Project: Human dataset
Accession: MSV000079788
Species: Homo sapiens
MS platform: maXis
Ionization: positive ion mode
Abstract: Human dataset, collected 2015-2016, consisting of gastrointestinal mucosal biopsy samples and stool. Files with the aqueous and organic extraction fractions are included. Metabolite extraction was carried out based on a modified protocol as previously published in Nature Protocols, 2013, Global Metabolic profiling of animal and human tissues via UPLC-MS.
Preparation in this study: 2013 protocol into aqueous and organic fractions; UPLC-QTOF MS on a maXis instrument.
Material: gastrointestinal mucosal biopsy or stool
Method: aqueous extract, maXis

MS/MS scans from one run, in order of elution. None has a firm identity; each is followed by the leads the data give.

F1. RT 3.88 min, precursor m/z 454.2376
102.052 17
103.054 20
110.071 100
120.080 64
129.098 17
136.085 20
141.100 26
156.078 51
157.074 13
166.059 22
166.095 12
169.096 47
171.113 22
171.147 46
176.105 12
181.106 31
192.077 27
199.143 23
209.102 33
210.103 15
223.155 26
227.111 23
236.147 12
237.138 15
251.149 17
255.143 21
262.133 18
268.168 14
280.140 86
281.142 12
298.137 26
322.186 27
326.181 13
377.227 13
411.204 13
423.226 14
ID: Low-mass fragments fit 103.054 C8H7+.

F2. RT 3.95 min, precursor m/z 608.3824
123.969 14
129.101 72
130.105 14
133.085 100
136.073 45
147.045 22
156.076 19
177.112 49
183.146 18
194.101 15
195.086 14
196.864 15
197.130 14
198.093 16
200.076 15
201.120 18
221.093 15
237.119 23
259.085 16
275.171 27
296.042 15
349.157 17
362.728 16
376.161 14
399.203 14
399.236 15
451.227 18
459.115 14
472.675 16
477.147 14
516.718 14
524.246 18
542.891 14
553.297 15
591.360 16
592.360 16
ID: Ion formula C26H58NO14+; adduct and structure open. A better scan would help confirm this.

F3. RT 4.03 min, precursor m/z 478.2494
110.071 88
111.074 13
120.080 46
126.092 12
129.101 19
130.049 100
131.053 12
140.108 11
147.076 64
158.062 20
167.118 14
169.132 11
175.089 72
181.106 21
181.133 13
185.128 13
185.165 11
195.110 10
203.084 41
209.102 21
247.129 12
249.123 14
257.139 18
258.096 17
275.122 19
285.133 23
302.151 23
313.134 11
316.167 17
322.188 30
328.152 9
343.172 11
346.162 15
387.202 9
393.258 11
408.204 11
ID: Low-mass fragments fit 130.049 C5H8NO3+, 120.080 C8H10N+. Possible markers: 120.080 (phenylalanine immonium).

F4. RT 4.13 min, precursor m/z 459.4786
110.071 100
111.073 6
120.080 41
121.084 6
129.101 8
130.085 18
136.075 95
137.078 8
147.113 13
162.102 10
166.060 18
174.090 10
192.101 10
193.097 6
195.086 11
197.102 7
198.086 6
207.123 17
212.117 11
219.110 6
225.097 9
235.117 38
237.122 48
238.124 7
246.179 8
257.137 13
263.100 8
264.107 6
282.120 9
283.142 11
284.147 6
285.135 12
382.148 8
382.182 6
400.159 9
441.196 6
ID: Low-mass fragments fit 120.080 C8H10N+. Possible markers: 120.080 (phenylalanine immonium).

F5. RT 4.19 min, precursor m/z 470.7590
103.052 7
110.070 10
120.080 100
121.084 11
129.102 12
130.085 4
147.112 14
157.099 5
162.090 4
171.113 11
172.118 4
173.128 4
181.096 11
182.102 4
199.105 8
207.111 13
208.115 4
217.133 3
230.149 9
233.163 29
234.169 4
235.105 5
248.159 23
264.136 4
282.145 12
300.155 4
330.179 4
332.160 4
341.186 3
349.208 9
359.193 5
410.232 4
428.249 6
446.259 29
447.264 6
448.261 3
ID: Low-mass fragments fit 147.112 C6H15N2O2+, 120.080 C8H10N+. Possible markers: 120.080 (phenylalanine immonium).

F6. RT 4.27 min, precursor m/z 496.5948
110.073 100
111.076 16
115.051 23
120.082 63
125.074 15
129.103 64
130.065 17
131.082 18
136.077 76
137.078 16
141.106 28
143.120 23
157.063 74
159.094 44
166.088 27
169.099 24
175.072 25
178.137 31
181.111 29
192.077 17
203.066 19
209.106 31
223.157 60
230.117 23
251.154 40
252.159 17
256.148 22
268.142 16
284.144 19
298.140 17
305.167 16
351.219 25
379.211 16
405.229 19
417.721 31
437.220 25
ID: Low-mass fragments fit 130.065 C9H8N+, 120.082 C8H10N+. Possible markers: 130.065 (indole methylene), 120.082 (phenylalanine immonium).

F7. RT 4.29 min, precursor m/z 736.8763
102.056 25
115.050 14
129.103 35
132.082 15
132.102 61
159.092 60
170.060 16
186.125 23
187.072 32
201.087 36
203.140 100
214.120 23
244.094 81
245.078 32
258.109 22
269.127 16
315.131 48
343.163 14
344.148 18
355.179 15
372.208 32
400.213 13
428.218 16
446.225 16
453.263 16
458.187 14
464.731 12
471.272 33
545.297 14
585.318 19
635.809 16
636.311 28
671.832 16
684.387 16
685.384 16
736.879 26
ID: Low-mass fragments fit 102.056 C4H8NO2+.

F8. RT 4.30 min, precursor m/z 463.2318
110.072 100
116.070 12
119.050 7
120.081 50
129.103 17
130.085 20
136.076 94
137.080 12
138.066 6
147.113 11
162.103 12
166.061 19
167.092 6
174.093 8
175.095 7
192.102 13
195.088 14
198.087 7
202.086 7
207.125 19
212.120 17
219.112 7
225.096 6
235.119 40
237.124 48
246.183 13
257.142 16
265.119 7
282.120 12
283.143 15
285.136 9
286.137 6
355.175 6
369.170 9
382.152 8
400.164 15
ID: Low-mass fragments fit 136.076 C8H10NO+, 120.081 C8H10N+, 116.070 C5H10NO2+. Possible markers: 136.076 (tyrosine immonium), 120.081 (phenylalanine immonium).
